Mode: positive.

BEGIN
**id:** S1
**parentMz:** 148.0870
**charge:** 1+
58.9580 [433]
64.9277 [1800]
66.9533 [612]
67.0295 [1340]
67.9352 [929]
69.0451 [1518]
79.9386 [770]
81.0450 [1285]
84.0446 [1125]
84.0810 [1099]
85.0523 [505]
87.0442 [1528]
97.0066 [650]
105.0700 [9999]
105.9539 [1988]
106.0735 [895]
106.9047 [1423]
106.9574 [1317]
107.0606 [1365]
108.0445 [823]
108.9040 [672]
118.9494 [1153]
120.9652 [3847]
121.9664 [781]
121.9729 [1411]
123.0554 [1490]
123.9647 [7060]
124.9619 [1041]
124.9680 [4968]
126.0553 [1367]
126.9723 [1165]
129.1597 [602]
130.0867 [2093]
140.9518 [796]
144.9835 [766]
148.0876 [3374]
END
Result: Best ion formula, uncertain: C8H10N3+. A better scan would help confirm this. Some main peaks are unassigned, so the spectrum may be mixed. Observed at 8.3 min.

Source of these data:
Sample origin: Mus musculus
MS platform: Q Exactive
Preparation in this study: Feces (50 mg) homogenized in PBS, extracted with 70% methanol overnight at 4 C, supernatant dried under nitrogen; analysed by LC-MS/MS on a Q Exactive.
Sample metadata: treatment: mono-colonized with Bacteroides ovatus; material: feces
Title: Mono-Colonized GF Reporter Mice
Accession: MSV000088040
